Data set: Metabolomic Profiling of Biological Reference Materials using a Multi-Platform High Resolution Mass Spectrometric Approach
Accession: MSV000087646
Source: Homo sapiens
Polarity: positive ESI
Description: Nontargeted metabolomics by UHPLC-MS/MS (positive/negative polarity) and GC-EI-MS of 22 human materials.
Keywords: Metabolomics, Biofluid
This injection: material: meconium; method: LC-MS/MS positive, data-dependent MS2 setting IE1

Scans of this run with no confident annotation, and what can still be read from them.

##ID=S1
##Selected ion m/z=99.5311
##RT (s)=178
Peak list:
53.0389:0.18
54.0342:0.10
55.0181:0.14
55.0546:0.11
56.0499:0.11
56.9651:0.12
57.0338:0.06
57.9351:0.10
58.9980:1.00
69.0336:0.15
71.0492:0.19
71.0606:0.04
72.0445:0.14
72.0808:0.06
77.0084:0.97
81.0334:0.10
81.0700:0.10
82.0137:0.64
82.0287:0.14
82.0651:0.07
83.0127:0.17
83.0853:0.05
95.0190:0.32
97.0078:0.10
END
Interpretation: Formula: undetermined. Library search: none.

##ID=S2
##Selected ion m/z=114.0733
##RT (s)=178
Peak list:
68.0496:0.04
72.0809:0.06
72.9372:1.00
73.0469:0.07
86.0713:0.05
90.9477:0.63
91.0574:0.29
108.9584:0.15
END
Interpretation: Formula: undetermined. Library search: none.

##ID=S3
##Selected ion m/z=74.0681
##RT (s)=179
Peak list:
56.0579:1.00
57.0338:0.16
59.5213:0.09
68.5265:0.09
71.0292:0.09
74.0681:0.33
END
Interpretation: Composition C4H9O+; not identified further. What was isolated is the M+1 isotope of that ion.

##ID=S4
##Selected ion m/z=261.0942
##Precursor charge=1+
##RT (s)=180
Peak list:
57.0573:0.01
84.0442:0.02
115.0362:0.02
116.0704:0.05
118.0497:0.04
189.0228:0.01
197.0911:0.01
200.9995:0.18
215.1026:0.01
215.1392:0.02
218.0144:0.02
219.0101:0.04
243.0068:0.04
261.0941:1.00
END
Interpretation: Mass differences fit C6H10O4 to 115.0362. By mass alone: 118.0497 C4H8NO3+, 116.0704 C5H10NO2+, 84.0442 C4H6NO+. Formula: undetermined. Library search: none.

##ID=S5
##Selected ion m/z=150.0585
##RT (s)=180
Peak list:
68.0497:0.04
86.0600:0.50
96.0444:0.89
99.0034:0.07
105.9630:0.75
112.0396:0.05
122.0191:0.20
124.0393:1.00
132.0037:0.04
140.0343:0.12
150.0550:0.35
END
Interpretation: Ion formula probably C5H12NO2S+. This scan alone may not settle the call.

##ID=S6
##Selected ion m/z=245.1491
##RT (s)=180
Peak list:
84.0444:0.58 "C4H6NO+"
88.0392:0.13 "C3H6NO2+"
116.0342:0.09 "C4H6NO3+"
134.0447:1.00 "C4H8NO4+"
181.0607:0.14
182.0448:0.04
199.0712:0.07
227.0660:0.17
245.1490:0.06 "C11H21N2O4+ precursor"
END
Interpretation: Ion formula probably C11H21N2O4+.

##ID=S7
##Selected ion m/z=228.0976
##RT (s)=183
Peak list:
70.0652:0.31 "C4H8N+"
71.0492:0.08 "C4H7O+"
84.0444:0.50 "C4H6NO+"
85.0476:0.34
88.0391:0.08 "C3H6NO2+"
114.0664:0.08 "C4H8N3O+"
138.1025:0.28 "C7H12N3+ (loss of C2H2O4)"
140.0536:0.05
154.0975:0.04 "C7H12N3O+ (loss of C2H2O3)"
166.0974:0.94 "C8H12N3O+ (loss of CH2O3)"
182.0644:0.20
182.0921:0.07 "C8H12N3O2+ (loss of CH2O2)"
183.0486:0.08
184.1076:0.06 "C8H14N3O2+ (loss of CO2)"
200.0744:0.06
210.0591:0.10
228.0977:1.00 "C9H14N3O4+ precursor"
END
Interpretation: Ion C9H14N3O4+, likely [M+H]+ of C9H13N3O4; structure open.

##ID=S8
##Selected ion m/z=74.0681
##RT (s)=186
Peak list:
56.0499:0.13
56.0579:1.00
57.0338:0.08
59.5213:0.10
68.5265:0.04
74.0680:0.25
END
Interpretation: Composition C4H9O+; not identified further. What was isolated is the M+1 isotope of that ion.

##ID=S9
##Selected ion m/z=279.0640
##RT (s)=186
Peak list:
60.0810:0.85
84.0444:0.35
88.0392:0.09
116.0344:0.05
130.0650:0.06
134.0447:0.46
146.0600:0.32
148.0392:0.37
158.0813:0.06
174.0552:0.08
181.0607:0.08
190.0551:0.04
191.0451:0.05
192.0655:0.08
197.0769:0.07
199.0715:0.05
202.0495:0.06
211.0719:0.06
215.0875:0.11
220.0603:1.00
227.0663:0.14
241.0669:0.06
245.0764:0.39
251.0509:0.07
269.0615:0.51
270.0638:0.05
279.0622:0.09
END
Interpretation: Mass differences fit H2S to 245.0764. By mass alone: 158.0813 C7H12NO3+, 130.0650 C9H8N+, 88.0392 C3H6NO2+, 84.0444 C4H6NO+, 60.0810 C3H10N+. Formula: undetermined. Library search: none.

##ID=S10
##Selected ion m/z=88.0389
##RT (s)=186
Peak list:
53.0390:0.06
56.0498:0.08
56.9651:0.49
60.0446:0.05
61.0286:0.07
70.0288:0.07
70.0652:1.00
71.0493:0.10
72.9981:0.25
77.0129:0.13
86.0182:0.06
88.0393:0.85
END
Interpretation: Ion formula probably C3H6NO2+.

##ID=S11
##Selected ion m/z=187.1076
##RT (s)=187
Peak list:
70.0652:0.07 "C4H8N+"
76.0393:0.28 "C2H6NO2+"
84.0444:1.00 "C4H6NO+"
85.0477:0.13
88.0215:0.18
116.0706:0.93 "C5H10NO2+ (loss of C3H5NO)"
126.0550:0.17 "C6H8NO2+ (loss of C2H7NO)"
127.0585:0.52
141.0660:0.04 "C6H9N2O2+ (loss of C2H6O)"
187.1078:0.17 "C8H15N2O3+ precursor"
END
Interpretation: Tentatively Alanyl-proline, CC(N)C(=O)N1CCCC1C(=O)O or a related isomer (C8H14N2O3, [M+H]+). Class: Carboxylic acids and derivatives.
Candidates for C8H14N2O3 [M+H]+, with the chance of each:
Alanyl-proline, CC(N)C(=O)N1CCCC1C(=O)O: 0.54
1-[2-(methylamino)acetyl]pyrrolidine-2-carboxylic acid, CNCC(=O)N1CCCC1C(=O)O: 0.13
not listed: 0.33

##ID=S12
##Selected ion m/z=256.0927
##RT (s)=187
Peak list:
84.0444:0.11 "C4H6NO+"
97.0284:0.94 "C5H5O2+"
114.0548:0.06 "C5H8NO2+"
124.0393:0.07 "C6H6NO2+"
127.0390:0.08 "C6H7O3+"
130.0499:0.16 "C5H8NO3+"
134.0448:0.12 "C4H8NO4+"
142.0499:0.19 "C6H8NO3+"
180.0517:0.07
180.0659:0.04 "C9H10NO3+ (loss of CH4N2O2)"
181.0606:0.04 "C8H9N2O3+ (loss of C2H5NO2)"
192.0655:0.05
196.0720:0.23 "C8H10N3O3+ (loss of C2H4O2)"
213.0719:0.04
226.0706:0.12
227.0666:0.05 "C9H11N2O5+ (loss of CH3N)"
238.0709:0.13
241.0664:0.08
245.0767:0.10
256.0930:1.00 "C10H14N3O5+ precursor"
END
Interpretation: Ion formula probably C10H14N3O5+. This scan alone may not settle the call.

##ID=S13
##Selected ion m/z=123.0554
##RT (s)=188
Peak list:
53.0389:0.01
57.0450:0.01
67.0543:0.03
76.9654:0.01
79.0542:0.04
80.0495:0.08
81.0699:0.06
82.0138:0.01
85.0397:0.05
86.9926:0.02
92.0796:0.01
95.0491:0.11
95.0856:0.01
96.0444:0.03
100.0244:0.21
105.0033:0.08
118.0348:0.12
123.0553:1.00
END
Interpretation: Ion formula probably C6H7N2O+. Possibly formed in the source.

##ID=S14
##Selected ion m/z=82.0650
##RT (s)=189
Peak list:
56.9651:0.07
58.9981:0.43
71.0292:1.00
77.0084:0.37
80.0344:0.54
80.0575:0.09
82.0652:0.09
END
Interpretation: Ion formula probably C5H8N+. This scan alone may not settle the call. Much of the strong signal is not assigned to this ion.

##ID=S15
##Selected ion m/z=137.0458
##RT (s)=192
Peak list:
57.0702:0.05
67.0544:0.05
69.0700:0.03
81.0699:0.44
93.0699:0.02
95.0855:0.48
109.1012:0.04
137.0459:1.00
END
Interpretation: Ion C5H5N4O+, likely [M+H]+ of C5H4N4O; structure open.

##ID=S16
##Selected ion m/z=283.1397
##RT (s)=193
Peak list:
86.0599:0.19 "C4H8NO+"
110.0713:0.47 "C5H8N3+"
156.0768:1.00 "C6H10N3O2+"
179.1295:0.04 "C9H15N4+"
180.0768:0.09 "C8H10N3O2+"
237.1349:0.17 "C11H17N4O2+ (loss of CH2O2)"
265.1292:0.07 "C12H17N4O3+ (loss of H2O)"
283.1396:0.41 "C12H19N4O4+ precursor"
END
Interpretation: Tentatively CC(=O)NCCCC(=O)NC(Cc1cnc[nH]1)C(=O)O (C12H18N4O4, [M+H]+). Class: Carboxylic acids and derivatives.
Candidates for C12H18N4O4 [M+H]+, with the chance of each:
CC(=O)NCCCC(=O)NC(Cc1cnc[nH]1)C(=O)O: 0.56
not listed: 0.44
